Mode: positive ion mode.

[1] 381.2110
{"mz_values": [268.128, 155.042, 381.213, 110.072, 269.132, 70.065, 120.082, 166.089, 238.090, 129.101], "intensity_values": [100, 60, 55, 22, 21, 15, 13, 12, 9, 9], "ion": ["C10H19N3NaO4+", "C4H8N2NaO3+", "C16H30N4NaO5+ (precursor)", "C5H8N3+", "", "C4H8N+", "", "", "", ""]}
-> Ion C16H30N4NaO5+, likely [M+Na]+ of C16H30N4O5; structure open. Confidence 0.83. Observed at 3.8 min.

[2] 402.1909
{"mz_values": [165.055, 193.050, 343.119, 237.075, 107.050, 225.054, 197.060, 257.081, 121.027, 344.125], "intensity_values": [100, 75, 69, 49, 29, 21, 18, 17, 14, 13], "ion": ["C9H9O3+", "C10H9O4+", "C19H19O6+", "", "C7H7O+", "C14H9O3+", "C13H9O2+", "C15H13O4+", "", ""]}
-> Best ion formula, uncertain: C22H28NO6+. Confidence 0.82. Observed at 4.0 min.

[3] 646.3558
{"mz_values": [448.218, 226.119, 322.104, 449.223, 198.124, 566.280, 351.167, 333.156, 352.113, 435.188], "intensity_values": [100, 68, 30, 27, 24, 19, 19, 17, 16, 16], "ion": ["C21H30N5O6+", "C10H16N3O3+", "C14H16N3O6+", "", "C9H16N3O2+", "", "C16H23N4O5+", "", "", "C20H27N4O7+"]}
-> Best ion formula, uncertain: C31H48N7O8+. Confidence 0.80. Observed at 3.9 min.

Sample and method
Source given for the study: food metagenome
Instrument: maXis
Preparation in this study: Ethanol extraction; C18 reversed-phase UPLC with Bruker maXis Impact QTOF mass spectrometry.
This injection: method: C18 RP-UPLC, Bruker maXis Impact QTOF; extract: ethanol; material: food
Title: ONR - Human Diet - QTOF
Accession: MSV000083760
